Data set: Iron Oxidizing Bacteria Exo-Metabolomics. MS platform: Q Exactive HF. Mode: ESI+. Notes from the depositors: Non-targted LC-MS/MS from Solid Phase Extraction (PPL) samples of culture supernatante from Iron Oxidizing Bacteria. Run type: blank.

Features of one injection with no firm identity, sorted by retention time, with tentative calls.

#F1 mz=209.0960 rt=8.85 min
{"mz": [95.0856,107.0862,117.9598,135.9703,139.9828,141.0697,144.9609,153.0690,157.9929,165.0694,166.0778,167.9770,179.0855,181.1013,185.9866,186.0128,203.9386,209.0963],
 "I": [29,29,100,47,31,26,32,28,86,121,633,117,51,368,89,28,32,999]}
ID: Tentative composition C15H13O+. This scan alone may not settle the call.
Peaks:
  209.0963 C15H13O+ (precursor)
  181.1013 C14H13+ loss of CO
  179.0855 C14H11+ loss of CH2O
  166.0778 C13H10+•
  141.0697 C11H9+ loss of C4H4O

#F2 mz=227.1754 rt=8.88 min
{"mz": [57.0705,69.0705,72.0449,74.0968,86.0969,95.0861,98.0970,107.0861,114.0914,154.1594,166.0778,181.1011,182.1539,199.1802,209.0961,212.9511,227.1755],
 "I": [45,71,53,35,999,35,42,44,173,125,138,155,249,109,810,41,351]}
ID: [M+H]+ of C12H22N2O2; a weak lead is Cyclo(L-leucyl-leucyl), CC(C)CC1NC(=O)C(CC(C)C)NC1=O or something close to it. Likely class: Carboxylic acids and derivatives.
Peaks:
  227.1755 C12H23N2O2+ (precursor)
  199.1802 C11H23N2O+ loss of CO
  182.1539 C11H20NO+ loss of CH3NO
  154.1594 C10H20N+ loss of C2H3NO2
  114.0914 C6H12NO+
  107.0861 C8H11+
  98.0970 C6H12N+
  86.0969 C5H12N+
  72.0449 C3H6NO+
  69.0705 C5H9+
  57.0705 C4H9+
Possible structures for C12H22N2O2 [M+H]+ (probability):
  Cyclo(L-leucyl-leucyl), CC(C)CC1NC(=O)C(CC(C)C)NC1=O (0.30)
  Cyclo-(Leu-Ile), CCC(C)C1N=C(O)C(CC(C)C)N=C1O (0.04)
  other (0.66)

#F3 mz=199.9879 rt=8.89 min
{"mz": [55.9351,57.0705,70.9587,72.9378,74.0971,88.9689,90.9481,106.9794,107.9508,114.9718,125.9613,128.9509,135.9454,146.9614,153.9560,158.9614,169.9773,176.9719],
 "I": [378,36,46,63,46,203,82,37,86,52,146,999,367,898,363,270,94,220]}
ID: Reads as inorganic or metal-containing ion.

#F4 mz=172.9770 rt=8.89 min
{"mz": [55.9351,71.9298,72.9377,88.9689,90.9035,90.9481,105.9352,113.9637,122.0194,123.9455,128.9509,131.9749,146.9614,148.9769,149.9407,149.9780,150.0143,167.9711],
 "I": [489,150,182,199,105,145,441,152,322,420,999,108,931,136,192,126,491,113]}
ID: Reads as inorganic or metal-containing ion.

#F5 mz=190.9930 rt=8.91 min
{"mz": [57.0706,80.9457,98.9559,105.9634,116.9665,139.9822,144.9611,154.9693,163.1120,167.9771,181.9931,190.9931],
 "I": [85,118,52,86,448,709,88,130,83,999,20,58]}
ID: Reads as inorganic or metal-containing ion.

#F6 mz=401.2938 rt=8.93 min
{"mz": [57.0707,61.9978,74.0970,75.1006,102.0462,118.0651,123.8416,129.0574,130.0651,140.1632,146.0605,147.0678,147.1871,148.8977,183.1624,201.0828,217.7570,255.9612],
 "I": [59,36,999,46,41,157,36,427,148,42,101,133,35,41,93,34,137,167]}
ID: Fragments with one fitting formula: 130.0651 C9H8N+, 118.0651 C8H8N+, 74.0970 C4H12N+.

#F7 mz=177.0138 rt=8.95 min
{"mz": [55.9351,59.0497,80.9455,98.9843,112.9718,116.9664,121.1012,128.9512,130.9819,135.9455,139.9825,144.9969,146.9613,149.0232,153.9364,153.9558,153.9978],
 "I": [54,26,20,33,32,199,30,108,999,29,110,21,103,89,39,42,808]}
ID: Reads as inorganic or metal-containing ion.

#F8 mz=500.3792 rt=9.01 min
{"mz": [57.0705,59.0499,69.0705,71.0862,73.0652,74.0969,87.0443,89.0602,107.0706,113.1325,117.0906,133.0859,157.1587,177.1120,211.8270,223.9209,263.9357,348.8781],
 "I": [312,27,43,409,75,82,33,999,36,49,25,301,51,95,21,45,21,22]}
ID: [M+NH4]+ of C24H50O9; best candidate, uncertain: CCCCCCCCOCCOCCOCCOCCOCCOCCOCCOCCO. Likely class: Organooxygen compounds.
Peaks:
  177.1120 C8H17O4+
  157.1587 C10H21O+
  133.0859 C6H13O3+
  113.1325 C8H17+
  89.0602 C4H9O2+
  73.0652 C4H9O+
  71.0862 C5H11+
  69.0705 C5H9+
  57.0705 C4H9+
Possible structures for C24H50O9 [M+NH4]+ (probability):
  CCCCCCCCOCCOCCOCCOCCOCCOCCOCCOCCO (0.63)
  other (0.37)

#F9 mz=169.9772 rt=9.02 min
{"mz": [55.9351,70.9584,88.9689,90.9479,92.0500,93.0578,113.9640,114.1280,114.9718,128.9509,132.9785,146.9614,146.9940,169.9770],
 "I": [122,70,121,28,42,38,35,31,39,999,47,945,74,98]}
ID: Reads as inorganic or metal-containing ion.

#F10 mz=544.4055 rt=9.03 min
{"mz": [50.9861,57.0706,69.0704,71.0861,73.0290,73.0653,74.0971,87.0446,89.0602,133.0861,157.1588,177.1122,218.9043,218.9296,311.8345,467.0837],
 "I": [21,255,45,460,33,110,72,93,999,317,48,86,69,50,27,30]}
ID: [M+NH4]+ of C26H54O10; best candidate, uncertain: CCCCCCCCOCCOCCOCCOCCOCCOCCOCCOCCOCCO. Likely class: Organooxygen compounds.
Peaks:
  177.1122 C8H17O4+
  157.1588 C10H21O+
  133.0861 C6H13O3+
  89.0602 C4H9O2+
  87.0446 C4H7O2+
  73.0653 C4H9O+
  71.0861 C5H11+
  69.0704 C5H9+
  57.0706 C4H9+
Possible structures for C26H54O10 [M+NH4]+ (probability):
  CCCCCCCCOCCOCCOCCOCCOCCOCCOCCOCCOCCO (0.56)
  CCCCC(CC)COCCOCCOCCOCCOCCOCCOCCOCCOCCO (0.07)
  other (0.37)

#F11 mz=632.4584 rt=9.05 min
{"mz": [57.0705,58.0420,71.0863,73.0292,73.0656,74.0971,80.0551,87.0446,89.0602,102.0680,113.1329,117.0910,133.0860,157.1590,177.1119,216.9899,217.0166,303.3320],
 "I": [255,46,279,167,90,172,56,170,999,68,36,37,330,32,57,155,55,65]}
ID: [M+NH4]+ of C30H62O12; a weak lead is CCCCCCCCOCCOCCOCCOCCOCCOCCOCCOCCOCCOCCOCCO or something close to it. Likely class: Organooxygen compounds.
Peaks:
  177.1119 C8H17O4+
  133.0860 C6H13O3+
  89.0602 C4H9O2+
  87.0446 C4H7O2+
  73.0656 C4H9O+
  73.0292 C3H5O2+
  71.0863 C5H11+
  57.0705 C4H9+
Possible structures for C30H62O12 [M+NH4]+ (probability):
  CCCCCCCCOCCOCCOCCOCCOCCOCCOCCOCCOCCOCCOCCO (0.43)
  other (0.57)

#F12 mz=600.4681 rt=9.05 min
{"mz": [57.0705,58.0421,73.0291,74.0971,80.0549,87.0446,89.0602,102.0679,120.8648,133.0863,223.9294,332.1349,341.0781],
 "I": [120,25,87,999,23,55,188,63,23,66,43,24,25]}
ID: Fragments with one fitting formula: 133.0863 C6H13O3+, 89.0602 C4H9O2+, 87.0446 C4H7O2+, 74.0971 C4H12N+, 73.0291 C3H5O2+, 57.0705 C4H9+. Commonly read as 89.0602 (polyethylene glycol unit), though other structures fit.

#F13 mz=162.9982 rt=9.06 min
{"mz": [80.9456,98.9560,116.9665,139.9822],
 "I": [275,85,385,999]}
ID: Reads as inorganic or metal-containing ion.

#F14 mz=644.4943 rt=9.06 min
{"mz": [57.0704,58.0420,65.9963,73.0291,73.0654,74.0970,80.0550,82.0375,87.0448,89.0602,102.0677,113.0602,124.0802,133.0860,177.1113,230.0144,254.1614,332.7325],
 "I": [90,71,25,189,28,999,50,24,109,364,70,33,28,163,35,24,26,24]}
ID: Tentative composition C32H70NO11+.
Peaks:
  133.0860 C6H13O3+
  89.0602 C4H9O2+
  87.0448 C4H7O2+
  73.0291 C3H5O2+
  57.0704 C4H9+

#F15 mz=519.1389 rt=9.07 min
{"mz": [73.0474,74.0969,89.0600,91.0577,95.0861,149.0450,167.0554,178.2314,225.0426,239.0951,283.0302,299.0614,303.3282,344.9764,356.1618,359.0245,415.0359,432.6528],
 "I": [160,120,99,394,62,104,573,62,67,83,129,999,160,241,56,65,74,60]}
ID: Reads as siloxane background ion.
